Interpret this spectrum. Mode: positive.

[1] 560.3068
strong (>30%): 305.2108 [C19H29O3+] 319.2269 [C20H31O3+] 81.0701 [C6H9+] 273.1849 [C18H25O2+]
medium (5-30%): 291.1951 [C18H27O3+] 119.0857 [C9H11+] 79.0545 [C6H7+] 145.1013 [C11H13+] 125.0963 [C8H13O+] 147.0805 [C10H11O+]
Result: C27H46NO11+; most likely C27H42O11 as [M+NH4]+. No structure assigned. Eluted at 696 s.

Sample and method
Study organism: Solanum lycopersicum
Acquired on: Q Exactive
Extract: methanol-water (1:1)
Method: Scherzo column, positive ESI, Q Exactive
Dataset: Tomato Endophyte Positive Mode
Tags: Tomato, Endophyte
MassIVE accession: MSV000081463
